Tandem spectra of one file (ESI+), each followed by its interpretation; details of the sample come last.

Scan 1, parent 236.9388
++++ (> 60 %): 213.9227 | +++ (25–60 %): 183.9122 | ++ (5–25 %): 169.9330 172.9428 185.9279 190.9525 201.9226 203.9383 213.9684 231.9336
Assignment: Reads as inorganic or metal-containing ion. (p = 0.80). tR 1.5 min.

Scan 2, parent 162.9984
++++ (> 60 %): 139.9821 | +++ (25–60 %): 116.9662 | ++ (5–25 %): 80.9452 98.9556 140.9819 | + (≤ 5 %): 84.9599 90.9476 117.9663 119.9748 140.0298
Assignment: Reads as inorganic or metal-containing ion. (p = 0.80). tR 1.4 min.

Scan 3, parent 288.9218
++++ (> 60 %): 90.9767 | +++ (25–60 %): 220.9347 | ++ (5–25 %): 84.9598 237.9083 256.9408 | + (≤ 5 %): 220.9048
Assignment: Reads as inorganic or metal-containing ion. (p = 0.80). tR 1.4 min.

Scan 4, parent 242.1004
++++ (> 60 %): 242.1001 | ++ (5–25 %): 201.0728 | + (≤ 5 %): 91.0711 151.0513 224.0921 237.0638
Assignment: Ion formula probably C9H17NNaO5+. A better scan would help confirm this. tR 1.5 min.

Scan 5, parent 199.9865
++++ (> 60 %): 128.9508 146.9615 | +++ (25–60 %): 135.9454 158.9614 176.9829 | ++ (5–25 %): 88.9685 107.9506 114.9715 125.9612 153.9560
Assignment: Reads as inorganic or metal-containing ion. (p = 0.80). tR 1.5 min.

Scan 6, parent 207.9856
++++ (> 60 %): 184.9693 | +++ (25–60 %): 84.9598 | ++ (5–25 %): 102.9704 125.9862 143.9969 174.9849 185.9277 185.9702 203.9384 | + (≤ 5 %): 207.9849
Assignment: Reads as inorganic or metal-containing ion. (p = 0.80). tR 1.4 min.

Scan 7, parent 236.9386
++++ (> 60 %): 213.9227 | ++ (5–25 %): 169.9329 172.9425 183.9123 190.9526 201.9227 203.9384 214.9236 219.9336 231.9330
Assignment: Reads as inorganic or metal-containing ion. (p = 0.80). tR 1.4 min.

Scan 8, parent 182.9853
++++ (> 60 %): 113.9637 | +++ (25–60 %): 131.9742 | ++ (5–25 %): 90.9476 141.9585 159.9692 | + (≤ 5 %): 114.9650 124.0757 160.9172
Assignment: Reads as inorganic or metal-containing ion. (p = 0.80). tR 1.4 min.

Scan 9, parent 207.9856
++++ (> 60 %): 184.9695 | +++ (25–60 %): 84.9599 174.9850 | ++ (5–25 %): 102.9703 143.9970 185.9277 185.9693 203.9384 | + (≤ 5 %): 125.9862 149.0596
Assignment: Reads as inorganic or metal-containing ion. (p = 0.80). tR 1.5 min.

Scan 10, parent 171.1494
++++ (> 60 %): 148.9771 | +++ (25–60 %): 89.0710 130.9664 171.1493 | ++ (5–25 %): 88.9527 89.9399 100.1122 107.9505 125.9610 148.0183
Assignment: Likely formula C9H18N2O ([M+H]+, ion C9H19N2O+). Some main peaks are unassigned, so the spectrum may be mixed. tR 1.4 min.

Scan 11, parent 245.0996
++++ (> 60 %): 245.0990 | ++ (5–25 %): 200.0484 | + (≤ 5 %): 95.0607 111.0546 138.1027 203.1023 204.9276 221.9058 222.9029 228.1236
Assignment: Ion formula probably C9H18NaO6+. A better scan would help confirm this. tR 1.4 min.

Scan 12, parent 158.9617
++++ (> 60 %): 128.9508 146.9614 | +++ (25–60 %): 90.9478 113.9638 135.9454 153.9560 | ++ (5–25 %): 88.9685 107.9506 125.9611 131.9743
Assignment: Reads as inorganic or metal-containing ion. (p = 0.80). tR 1.5 min.

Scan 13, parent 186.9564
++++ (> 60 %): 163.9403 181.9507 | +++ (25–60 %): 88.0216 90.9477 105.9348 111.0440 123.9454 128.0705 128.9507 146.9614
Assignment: Reads as inorganic or metal-containing ion. (p = 0.80). tR 1.4 min.

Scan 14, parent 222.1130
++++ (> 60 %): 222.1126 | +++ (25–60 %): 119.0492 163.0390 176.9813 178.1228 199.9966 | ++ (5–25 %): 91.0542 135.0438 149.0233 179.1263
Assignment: Ion formula probably C12H16NO3+. (p = 0.69). tR 1.5 min.
Assigned peaks: 91.0542 C7H7+ (C5H9NO3 lost); 119.0492 C8H7O+ (C4H9NO2 lost); 135.0438 C8H7O2+ (C4H9NO lost); 149.0233 C8H5O3+ (C4H11N lost); 163.0390 C9H7O3+ (C3H9N lost); 178.1228 C11H16NO+ (CO2 lost); 222.1126 precursor

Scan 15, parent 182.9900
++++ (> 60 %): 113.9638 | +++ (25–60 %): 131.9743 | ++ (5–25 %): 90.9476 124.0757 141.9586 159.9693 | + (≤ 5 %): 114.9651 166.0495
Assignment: Reads as inorganic or metal-containing ion. (p = 0.80). tR 1.5 min.

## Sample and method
Source given for the study: environmental samples
Acquired on: Q Exactive
Preparation in this study: Seawater extracted on PPL solid-phase cartridges, eluted with methanol; LC-MS/MS in positive mode on a Q Exactive.
Extract: PPL solid-phase extraction
Method: positive mode
Material: seawater dissolved organic matter
Study: Marine DOM Hawaii K-Bay Survey
